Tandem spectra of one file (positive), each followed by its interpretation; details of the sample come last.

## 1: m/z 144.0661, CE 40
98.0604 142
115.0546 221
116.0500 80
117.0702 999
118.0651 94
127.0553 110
Tentative composition C6H10NO3+. This scan alone may not settle the call. The spectrum may be mixed. Eluted at 6.9 min.

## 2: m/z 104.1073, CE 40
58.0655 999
Ion formula C5H14NO+; adduct and structure open. This ion alone may not settle the call. The spectrum may be mixed. Eluted at 7.0 min.
Annotated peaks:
- 58.0655 C3H8N+

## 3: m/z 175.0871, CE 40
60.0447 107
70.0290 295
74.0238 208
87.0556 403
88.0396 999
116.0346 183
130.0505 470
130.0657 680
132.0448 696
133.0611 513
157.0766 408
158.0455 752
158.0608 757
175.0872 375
Tentative composition C10H11N2O+. Possibly formed in the source. The spectrum may be mixed. Eluted at 7.0 min.
Annotated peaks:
- 175.0872 C10H11N2O+ (precursor)
- 158.0608 C10H8NO+
- 157.0766 C10H9N2+
- 132.0448 C8H6NO+
- 130.0657 C9H8N+
- 87.0556 C3H7N2O+
- 70.0290 C3H4NO+
- 60.0447 C2H6NO+

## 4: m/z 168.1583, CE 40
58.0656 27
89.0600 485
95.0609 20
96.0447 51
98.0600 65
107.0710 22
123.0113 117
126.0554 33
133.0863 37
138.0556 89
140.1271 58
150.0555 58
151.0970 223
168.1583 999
Formula: undetermined. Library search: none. The spectrum may be mixed. Eluted at 7.0 min.

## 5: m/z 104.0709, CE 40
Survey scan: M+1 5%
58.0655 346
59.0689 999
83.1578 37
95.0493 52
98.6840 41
C4H10NO2+; most likely C4H9NO2 as [M+H]+. No structure assigned. Much of the strong signal is not assigned to this ion. Eluted at 7.0 min.

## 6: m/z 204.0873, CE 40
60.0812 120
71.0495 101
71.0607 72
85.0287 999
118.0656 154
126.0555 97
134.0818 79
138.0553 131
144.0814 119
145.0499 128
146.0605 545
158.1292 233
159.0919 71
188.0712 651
Small ions: 145.0499 C6H9O4+, 138.0553 C7H8NO2+, 134.0818 C5H12NO3+, 126.0555 C6H8NO2+, 85.0287 C4H5O2+, 71.0607 C3H7N2+, 71.0495 C4H7O+, 60.0812 C3H10N+. Formula: undetermined. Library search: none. The spectrum may be mixed. Eluted at 7.0 min.

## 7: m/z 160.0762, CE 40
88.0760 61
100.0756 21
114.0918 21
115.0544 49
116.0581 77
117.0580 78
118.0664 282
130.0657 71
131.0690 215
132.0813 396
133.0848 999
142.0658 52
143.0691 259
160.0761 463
C10H10NO+; most likely C10H9NO as [M+H]+. No structure assigned. The spectrum may be mixed. Eluted at 7.0 min.

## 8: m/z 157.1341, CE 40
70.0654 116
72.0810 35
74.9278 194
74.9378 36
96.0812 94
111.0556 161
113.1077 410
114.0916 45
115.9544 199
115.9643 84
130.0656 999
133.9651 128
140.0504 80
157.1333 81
Tentative composition C8H17N2O+. This ion alone may not settle the call. The spectrum may be mixed. Eluted at 7.0 min.

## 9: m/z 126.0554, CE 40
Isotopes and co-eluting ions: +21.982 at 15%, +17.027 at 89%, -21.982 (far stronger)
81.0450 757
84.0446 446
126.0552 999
Ion formula C6H8NO2+; adduct and structure open. This scan alone may not settle the call. Eluted at 7.0 min.

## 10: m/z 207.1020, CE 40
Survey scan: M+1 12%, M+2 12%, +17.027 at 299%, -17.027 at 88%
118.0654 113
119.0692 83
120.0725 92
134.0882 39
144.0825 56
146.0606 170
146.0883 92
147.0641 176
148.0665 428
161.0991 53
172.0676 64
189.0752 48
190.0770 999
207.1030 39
Ion formula C12H15O3+; adduct and structure open. This ion alone may not settle the call. Eluted at 7.0 min.

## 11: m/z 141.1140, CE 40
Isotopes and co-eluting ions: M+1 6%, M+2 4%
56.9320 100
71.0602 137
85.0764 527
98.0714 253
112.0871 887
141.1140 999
Likely Methenamine, C1N2CN3CN1CN(C2)C3 or a close isomer (C6H12N4, [M+H]+). Class: Diazinanes. Eluted at 7.1 min.
Annotated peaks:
- 141.1140 C6H13N4+ (precursor)
- 112.0871 C5H10N3+
- 98.0714 C4H8N3+
- 85.0764 C4H9N2+
- 71.0602 C3H7N2+
Structure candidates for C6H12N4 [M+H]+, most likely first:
- 0.45 Methenamine, C1N2CN3CN1CN(C2)C3
- 0.55 not listed

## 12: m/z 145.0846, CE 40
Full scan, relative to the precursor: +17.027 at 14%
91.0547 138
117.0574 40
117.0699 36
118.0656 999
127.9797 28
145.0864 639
Ion formula C10H10N+; adduct and structure open. What was isolated is the M+1 isotope of that ion. Eluted at 7.1 min.

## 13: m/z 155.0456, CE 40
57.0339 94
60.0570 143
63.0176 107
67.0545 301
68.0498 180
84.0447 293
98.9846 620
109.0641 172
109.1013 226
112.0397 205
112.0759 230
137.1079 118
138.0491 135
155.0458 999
Tentative composition C6H7N2O3+. The spectrum may be mixed. Eluted at 7.1 min.

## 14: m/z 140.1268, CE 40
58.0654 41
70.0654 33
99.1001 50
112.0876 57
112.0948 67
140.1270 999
Ion formula C8H15N2+; adduct and structure open. What was isolated is the M+1 isotope of that ion. Eluted at 7.1 min.

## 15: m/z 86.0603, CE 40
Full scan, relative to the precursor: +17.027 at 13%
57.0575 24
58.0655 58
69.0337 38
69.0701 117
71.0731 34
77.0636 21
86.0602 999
C4H8NO+; most likely C4H7NO as [M+H]+. No structure assigned. Eluted at 7.1 min.

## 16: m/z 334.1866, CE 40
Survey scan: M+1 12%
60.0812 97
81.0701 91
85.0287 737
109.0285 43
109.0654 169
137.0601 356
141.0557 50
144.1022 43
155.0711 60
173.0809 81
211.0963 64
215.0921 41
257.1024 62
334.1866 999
Tentatively the lipid CAR 8:1;O3 (C15H27NO7, [M+H]+). Eluted at 7.2 min.
Annotated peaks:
- 334.1866 C15H28NO7+ (precursor)
- 257.1024 C12H17O6+
- 215.0921 C10H15O5+
- 173.0809 C8H13O4+
- 155.0711 C8H11O3+
- 144.1022 C7H14NO2+
- 141.0557 C7H9O3+
- 137.0601 C8H9O2+
- 109.0654 C7H9O+
- 109.0285 C6H5O2+
- 85.0287 C4H5O2+
- 81.0701 C6H9+
- 60.0812 C3H10N+

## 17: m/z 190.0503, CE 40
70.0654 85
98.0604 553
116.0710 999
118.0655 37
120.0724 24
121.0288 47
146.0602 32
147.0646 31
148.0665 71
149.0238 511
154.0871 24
Tentative composition C10H8NO3+. The spectrum may be mixed. Eluted at 7.2 min.

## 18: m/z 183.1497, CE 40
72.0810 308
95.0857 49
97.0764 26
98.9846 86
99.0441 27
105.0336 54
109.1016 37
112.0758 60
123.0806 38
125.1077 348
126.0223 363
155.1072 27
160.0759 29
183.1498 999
Tentative composition C10H19N2O+. Eluted at 7.2 min.
Annotated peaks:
- 183.1498 C10H19N2O+ (precursor)
- 125.1077 C7H13N2+
- 123.0806 C8H11O+
- 112.0758 C6H10NO+
- 109.1016 C8H13+
- 97.0764 C5H9N2+
- 95.0857 C7H11+
- 72.0810 C4H10N+

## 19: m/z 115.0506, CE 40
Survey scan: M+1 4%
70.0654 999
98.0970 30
Ion formula C4H7N2O2+; adduct and structure open. This scan alone may not settle the call. Much of the strong signal is not assigned to this ion. Eluted at 7.2 min.

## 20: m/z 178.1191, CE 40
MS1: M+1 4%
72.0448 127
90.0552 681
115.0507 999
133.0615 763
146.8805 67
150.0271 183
C6H16N3O3+; most likely C6H12N2O3 as [M+NH4]+. No structure assigned. Eluted at 7.3 min.
Annotated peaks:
- 133.0615 C4H9N2O3+
- 115.0507 C4H7N2O2+
- 90.0552 C3H8NO2+
- 72.0448 C3H6NO+
Structure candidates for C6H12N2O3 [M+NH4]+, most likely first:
- 0.34 alanyl-L-alanine, CC(N)C(=O)NC(C)C(=O)O
- 0.03 beta-Ala-Ala, CC(NC(=O)CCN)C(=O)O
- 0.63 not listed

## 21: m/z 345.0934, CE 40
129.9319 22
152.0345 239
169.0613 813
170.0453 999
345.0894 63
Losses from the precursor: C6H8O6 to 169.0613. Tentative formulas, best first: C13H17N2O9+ (95% of fragment height). If right, neutral C13H16N2O9, [M+H]+. If C13H17N2O9+: fragment formulas: 170.0453 C7H8NO4+, 169.0613 C7H9N2O3+, 152.0345 C7H6NO3+. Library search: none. Eluted at 7.3 min.

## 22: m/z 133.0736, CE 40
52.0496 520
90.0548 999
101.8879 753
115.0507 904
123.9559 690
Tentative composition C6H10N2Na+. This ion alone may not settle the call. Much of the strong signal is not assigned to this ion. The spectrum may be mixed. Eluted at 7.3 min.

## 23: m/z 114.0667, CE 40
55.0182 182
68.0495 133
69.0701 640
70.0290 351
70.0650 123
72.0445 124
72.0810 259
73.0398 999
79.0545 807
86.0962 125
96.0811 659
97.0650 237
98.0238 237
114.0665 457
Small ions: 97.0650 C6H9O+, 73.0398 C2H5N2O+, 72.0445 C3H6NO+, 70.0650 C4H8N+, 70.0290 C3H4NO+, 69.0701 C5H9+, 68.0495 C4H6N+, 55.0182 C3H3O+. Formula: undetermined. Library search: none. The spectrum may be mixed. Eluted at 7.3 min.

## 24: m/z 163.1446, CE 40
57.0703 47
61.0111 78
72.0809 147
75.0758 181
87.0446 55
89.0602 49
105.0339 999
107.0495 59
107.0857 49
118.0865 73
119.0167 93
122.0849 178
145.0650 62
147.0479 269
Small ions: 118.0865 C5H12NO2+, 72.0809 C4H10N+. Formula: undetermined. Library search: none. The spectrum may be mixed. Eluted at 7.3 min.

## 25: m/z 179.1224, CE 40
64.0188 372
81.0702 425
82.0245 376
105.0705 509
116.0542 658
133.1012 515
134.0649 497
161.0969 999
Ion formula C6H16N3O3+; adduct and structure open. What was isolated is the M+1 isotope of that ion. Eluted at 7.3 min.

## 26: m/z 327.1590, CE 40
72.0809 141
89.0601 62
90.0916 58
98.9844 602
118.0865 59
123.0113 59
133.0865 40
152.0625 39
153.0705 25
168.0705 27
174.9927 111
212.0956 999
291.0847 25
Small ions: 118.0865 C5H12NO2+, 90.0916 C4H12NO+, 89.0601 C4H9O2+, 72.0809 C4H10N+. Formula: undetermined. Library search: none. Eluted at 7.3 min.

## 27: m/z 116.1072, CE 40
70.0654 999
Ion formula C6H14NO+; adduct and structure open. This scan alone may not settle the call. The spectrum may be mixed. Eluted at 7.4 min.
Annotated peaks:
- 70.0654 C4H8N+

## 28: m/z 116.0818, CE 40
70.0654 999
Tentative composition C4H10N3O+. The spectrum may be mixed. Eluted at 7.4 min.

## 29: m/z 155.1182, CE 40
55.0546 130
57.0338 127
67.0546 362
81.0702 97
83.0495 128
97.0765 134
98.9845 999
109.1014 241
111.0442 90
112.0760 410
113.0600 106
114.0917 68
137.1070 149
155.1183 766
Tentative composition C8H15N2O+. Eluted at 7.4 min.
Annotated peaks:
- 155.1183 C8H15N2O+ (precursor)
- 137.1070 C8H13N2+
- 114.0917 C6H12NO+
- 112.0760 C6H10NO+
- 97.0765 C5H9N2+
- 83.0495 C5H7O+
- 81.0702 C6H9+
- 67.0546 C5H7+
- 57.0338 C3H5O+
- 55.0546 C4H7+

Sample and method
Acquired on: Thermo Q Exactive HF-X Orbitrap
Run type: pooled QC
Method: positive ion data-dependent MS/MS
Run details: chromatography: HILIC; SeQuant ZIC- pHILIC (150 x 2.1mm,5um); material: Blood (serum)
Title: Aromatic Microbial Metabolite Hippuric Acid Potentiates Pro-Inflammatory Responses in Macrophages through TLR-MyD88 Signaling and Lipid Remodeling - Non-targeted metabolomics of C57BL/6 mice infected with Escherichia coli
